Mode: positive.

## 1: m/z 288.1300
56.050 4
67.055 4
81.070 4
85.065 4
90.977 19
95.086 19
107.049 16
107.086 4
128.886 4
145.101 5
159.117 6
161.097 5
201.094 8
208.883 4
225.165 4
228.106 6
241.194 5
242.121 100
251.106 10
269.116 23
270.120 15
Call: Mass differences fit H2O to 270.120. Low-mass fragments fit 107.049 C7H7O+, 95.086 C7H11+. RT 3.1 min.

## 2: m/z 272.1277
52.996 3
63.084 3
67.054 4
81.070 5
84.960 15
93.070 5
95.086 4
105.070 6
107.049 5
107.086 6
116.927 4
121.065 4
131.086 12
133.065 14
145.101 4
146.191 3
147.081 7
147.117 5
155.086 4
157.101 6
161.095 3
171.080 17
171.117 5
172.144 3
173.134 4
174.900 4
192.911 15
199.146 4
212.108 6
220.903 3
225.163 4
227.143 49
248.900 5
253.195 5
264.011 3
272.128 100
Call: Ion formula probably C16H18NO3+. RT 3.2 min.

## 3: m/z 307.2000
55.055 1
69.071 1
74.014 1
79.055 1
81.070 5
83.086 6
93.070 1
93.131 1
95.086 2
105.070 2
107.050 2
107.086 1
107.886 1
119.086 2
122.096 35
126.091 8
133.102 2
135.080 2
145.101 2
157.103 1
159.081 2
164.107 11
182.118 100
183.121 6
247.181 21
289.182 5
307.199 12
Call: Ion formula probably C17H27N2O3+. RT 3.2 min.
Peak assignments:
- m/z 81.070 C6H9+
- m/z 83.086 C6H11+
- m/z 122.096 C8H12N+ (loss of C9H15NO3)
- m/z 126.091 C7H12NO+ (loss of C10H15NO2)
- m/z 164.107 C10H14NO+ (loss of C7H13NO2)
- m/z 182.118 C10H16NO2+ (loss of C7H11NO)
- m/z 247.181 C15H23N2O+ (loss of C2H4O2)
- m/z 307.199 C17H27N2O3+ (precursor)

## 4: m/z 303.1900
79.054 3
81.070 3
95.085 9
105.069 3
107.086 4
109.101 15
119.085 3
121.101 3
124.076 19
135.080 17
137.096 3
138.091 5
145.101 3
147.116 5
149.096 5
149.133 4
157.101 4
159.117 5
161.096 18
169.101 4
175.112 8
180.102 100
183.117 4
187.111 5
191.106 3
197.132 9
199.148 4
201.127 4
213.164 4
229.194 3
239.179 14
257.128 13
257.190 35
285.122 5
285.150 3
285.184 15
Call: Low-mass fragments fit 147.116 C11H15+, 138.091 C8H12NO+, 124.076 C7H10NO+, 109.101 C8H13+, 95.085 C7H11+. RT 3.6 min.

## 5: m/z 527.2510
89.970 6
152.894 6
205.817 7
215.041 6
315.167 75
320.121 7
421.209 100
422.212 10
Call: C30H36N2NaO5+; most likely C30H36N2O5 as [M+Na]+. No structure assigned. This ion alone may not settle the call. RT 3.7 min.
Peak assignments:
- m/z 315.167 C16H24N2NaO3+
- m/z 421.209 C23H30N2NaO4+ (loss of C7H6O)

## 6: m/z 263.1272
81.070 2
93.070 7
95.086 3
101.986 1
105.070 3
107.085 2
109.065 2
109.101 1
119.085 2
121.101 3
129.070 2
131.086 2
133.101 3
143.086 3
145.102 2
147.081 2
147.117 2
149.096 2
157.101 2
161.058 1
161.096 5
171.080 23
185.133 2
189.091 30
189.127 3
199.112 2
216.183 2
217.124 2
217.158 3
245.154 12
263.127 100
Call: C15H19O4+; most likely C15H18O4 as [M+H]+. No structure assigned. RT 3.9 min.
Peak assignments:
- m/z 81.070 C6H9+ (loss of C9H10O4)
- m/z 93.070 C7H9+ (loss of C8H10O4)
- m/z 95.086 C7H11+ (loss of C8H8O4)
- m/z 105.070 C8H9+ (loss of C7H10O4)
- m/z 107.085 C8H11+ (loss of C7H8O4)
- m/z 109.065 C7H9O+ (loss of C8H10O3)
- m/z 109.101 C8H13+ (loss of C7H6O4)
- m/z 119.085 C9H11+ (loss of C6H8O4)
- m/z 121.101 C9H13+ (loss of C6H6O4)
- m/z 129.070 C10H9+ (loss of C5H10O4)
- m/z 131.086 C10H11+ (loss of C5H8O4)
- m/z 133.101 C10H13+ (loss of C5H6O4)
- m/z 143.086 C11H11+ (loss of C4H8O4)
- m/z 145.102 C11H13+ (loss of C4H6O4)
- m/z 147.081 C10H11O+ (loss of C5H8O3)
- m/z 147.117 C11H15+ (loss of C4H4O4)
- m/z 149.096 C10H13O+ (loss of C5H6O3)
- m/z 157.101 C12H13+ (loss of C3H6O4)
- m/z 161.096 C11H13O+ (loss of C4H6O3)
- m/z 171.080 C12H11O+ (loss of C3H8O3)
- m/z 185.133 C14H17+ (loss of CH2O4)
- m/z 189.091 C12H13O2+ (loss of C3H6O2)
- m/z 189.127 C13H17O+ (loss of C2H2O3)
- m/z 199.112 C14H15O+ (loss of CH2O2 + H2O)
- m/z 263.127 C15H19O4+ (precursor)
Candidates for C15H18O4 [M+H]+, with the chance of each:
- Austricine, CC1=CC(=O)C2=C(C)CC(O)C3C(C)C(=O)OC3C12 16%
- CC1=C2C(=O)C=C(CO)C2C2OC(=O)C(C)C2CC1 10%
- something else 74%

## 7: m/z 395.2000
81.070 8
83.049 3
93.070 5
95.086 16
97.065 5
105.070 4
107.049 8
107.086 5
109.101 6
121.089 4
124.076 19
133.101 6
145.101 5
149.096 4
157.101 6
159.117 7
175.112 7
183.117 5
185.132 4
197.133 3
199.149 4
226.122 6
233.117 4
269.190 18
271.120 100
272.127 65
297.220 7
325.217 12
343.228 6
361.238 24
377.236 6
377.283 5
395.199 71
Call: Low-mass fragments fit 159.117 C12H15+, 157.101 C12H13+, 133.101 C10H13+, 124.076 C7H10NO+, 109.101 C8H13+, 107.086 C8H11+, 107.049 C7H7O+, 95.086 C7H11+, 81.070 C6H9+. RT 4.3 min.

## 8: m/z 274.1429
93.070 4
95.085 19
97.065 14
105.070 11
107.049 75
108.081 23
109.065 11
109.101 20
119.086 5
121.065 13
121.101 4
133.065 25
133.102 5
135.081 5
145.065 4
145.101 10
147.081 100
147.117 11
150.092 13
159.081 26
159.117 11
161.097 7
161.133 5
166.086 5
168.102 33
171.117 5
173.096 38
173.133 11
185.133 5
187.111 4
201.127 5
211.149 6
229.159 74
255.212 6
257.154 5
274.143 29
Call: Ion formula probably C16H20NO3+. RT 4.6 min.
Peak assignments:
- m/z 95.085 C7H11+ (loss of C9H9NO3)
- m/z 97.065 C6H9O+ (loss of C10H11NO2)
- m/z 105.070 C8H9+ (loss of C8H11NO3)
- m/z 107.049 C7H7O+ (loss of C9H13NO2)
- m/z 108.081 C7H10N+ (loss of C9H10O3)
- m/z 109.065 C7H9O+ (loss of C9H11NO2)
- m/z 109.101 C8H13+ (loss of C8H7NO3)
- m/z 119.086 C9H11+ (loss of C7H9NO3)
- m/z 121.065 C8H9O+ (loss of C8H11NO2)
- m/z 133.065 C9H9O+ (loss of C7H11NO2)
- m/z 133.102 C10H13+ (loss of C6H7NO3)
- m/z 135.081 C9H11O+ (loss of C7H9NO2)
- m/z 145.065 C10H9O+ (loss of C6H11NO2)
- m/z 145.101 C11H13+ (loss of C5H7NO3)
- m/z 147.081 C10H11O+ (loss of C6H9NO2)
- m/z 147.117 C11H15+ (loss of C5H5NO3)
- m/z 150.092 C9H12NO+ (loss of C7H8O2)
- m/z 159.081 C11H11O+ (loss of C5H9NO2)
- m/z 159.117 C12H15+ (loss of C4H5NO3)
- m/z 161.097 C11H13O+ (loss of C5H7NO2)
- m/z 161.133 C12H17+ (loss of C4H3NO3)
- m/z 166.086 C9H12NO2+ (loss of C7H8O)
- m/z 168.102 C9H14NO2+ (loss of C7H6O)
- m/z 171.117 C13H15+ (loss of C3H5NO3)
- m/z 173.096 C12H13O+ (loss of C4H7NO2)
- m/z 173.133 C13H17+ (loss of C3H3NO3)
- m/z 185.133 C14H17+ (loss of C2H3NO3)
- m/z 187.111 C13H15O+ (loss of C3H5NO2)
- m/z 201.127 C14H17O+ (loss of C2H3NO2)
- m/z 274.143 C16H20NO3+ (precursor)

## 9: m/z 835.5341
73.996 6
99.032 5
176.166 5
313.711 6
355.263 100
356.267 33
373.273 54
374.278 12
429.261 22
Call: Ion formula probably C48H76NaO10+. This ion alone may not settle the call. RT 4.9 min.
Peak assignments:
- m/z 355.263 C24H35O2+
- m/z 373.273 C24H37O3+
- m/z 429.261 C24H38NaO5+

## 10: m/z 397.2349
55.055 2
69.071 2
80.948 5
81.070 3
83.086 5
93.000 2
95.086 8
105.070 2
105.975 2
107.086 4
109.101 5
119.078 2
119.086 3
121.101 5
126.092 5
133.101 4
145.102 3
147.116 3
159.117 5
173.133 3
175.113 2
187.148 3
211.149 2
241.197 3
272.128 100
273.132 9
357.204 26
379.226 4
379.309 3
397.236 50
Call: Ion formula probably C23H34NaO4+. May be an in-source fragment. RT 5.3 min.

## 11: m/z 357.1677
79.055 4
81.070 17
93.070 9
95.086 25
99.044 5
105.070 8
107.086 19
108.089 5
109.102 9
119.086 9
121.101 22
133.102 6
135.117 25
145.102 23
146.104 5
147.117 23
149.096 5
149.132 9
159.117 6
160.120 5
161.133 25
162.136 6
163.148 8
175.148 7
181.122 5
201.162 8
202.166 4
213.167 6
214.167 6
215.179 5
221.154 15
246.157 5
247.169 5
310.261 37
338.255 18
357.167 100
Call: Ion formula probably C19H26NaO5+. This ion alone may not settle the call. RT 5.5 min.
Peak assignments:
- m/z 79.055 C6H7+
- m/z 81.070 C6H9+
- m/z 93.070 C7H9+
- m/z 95.086 C7H11+
- m/z 99.044 C5H7O2+
- m/z 105.070 C8H9+
- m/z 107.086 C8H11+
- m/z 109.102 C8H13+
- m/z 119.086 C9H11+
- m/z 121.101 C9H13+
- m/z 133.102 C10H13+
- m/z 135.117 C10H15+
- m/z 145.102 C11H13+
- m/z 147.117 C11H15+
- m/z 149.096 C10H13O+
- m/z 149.132 C11H17+
- m/z 159.117 C12H15+ (loss of C7H11NaO5)
- m/z 161.133 C12H17+ (loss of C7H9NaO5)
- m/z 163.148 C12H19+ (loss of C7H7NaO5)
- m/z 175.148 C13H19+ (loss of C6H7NaO5)
- m/z 181.122 C11H17O2+ (loss of C8H9NaO3)
- m/z 215.179 C16H23+ (loss of C3H3NaO5)
- m/z 221.154 C14H21O2+ (loss of C5H5NaO3)
- m/z 247.169 C16H23O2+ (loss of C3H3NaO3)
- m/z 357.167 C19H26NaO5+ (precursor)

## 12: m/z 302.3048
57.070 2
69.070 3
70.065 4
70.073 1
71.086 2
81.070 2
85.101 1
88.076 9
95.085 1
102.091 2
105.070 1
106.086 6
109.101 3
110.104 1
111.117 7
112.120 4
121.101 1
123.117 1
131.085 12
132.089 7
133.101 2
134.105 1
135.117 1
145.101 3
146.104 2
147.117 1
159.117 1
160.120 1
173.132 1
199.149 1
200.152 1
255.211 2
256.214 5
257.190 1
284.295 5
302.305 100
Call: Composition C18H40NO2+; not identified further. RT 5.6 min.
Peak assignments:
- m/z 57.070 C4H9+
- m/z 69.070 C5H9+
- m/z 71.086 C5H11+
- m/z 81.070 C6H9+
- m/z 85.101 C6H13+
- m/z 95.085 C7H11+
- m/z 109.101 C8H13+ (loss of C10H27NO2)
- m/z 111.117 C8H15+ (loss of C10H25NO2)
- m/z 121.101 C9H13+ (loss of C9H27NO2)
- m/z 123.117 C9H15+ (loss of C9H25NO2)
- m/z 135.117 C10H15+ (loss of C8H25NO2)
- m/z 284.295 C18H38NO+ (loss of H2O)
- m/z 302.305 C18H40NO2+ (precursor)

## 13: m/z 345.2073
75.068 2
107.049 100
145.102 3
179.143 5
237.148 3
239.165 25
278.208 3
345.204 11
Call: C21H29O4+; most likely C21H28O4 as [M+H]+. No structure assigned. RT 6.4 min.
Peak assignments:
- m/z 107.049 C7H7O+
- m/z 179.143 C12H19O+ (loss of C9H10O3)
- m/z 239.165 C14H23O3+ (loss of C7H6O)
- m/z 345.204 C21H29O4+ (precursor)

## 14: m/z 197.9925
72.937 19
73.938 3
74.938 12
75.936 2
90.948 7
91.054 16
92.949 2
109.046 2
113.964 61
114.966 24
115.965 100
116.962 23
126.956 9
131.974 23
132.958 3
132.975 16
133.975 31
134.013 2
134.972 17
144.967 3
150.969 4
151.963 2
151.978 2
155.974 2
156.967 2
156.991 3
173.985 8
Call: Likely inorganic or metal-containing ion. RT 12.1 min.

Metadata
Species: Rattus norvegicus
Instrument: Q Exactive
Study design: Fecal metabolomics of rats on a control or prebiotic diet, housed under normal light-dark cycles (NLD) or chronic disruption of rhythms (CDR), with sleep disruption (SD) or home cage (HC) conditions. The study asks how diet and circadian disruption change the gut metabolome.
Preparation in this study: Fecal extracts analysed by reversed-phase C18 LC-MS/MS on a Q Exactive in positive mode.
Treatment: control diet
Material: feces
Setting: chronic disruption of rhythms
Project: ONR Primary - Rat - fecal
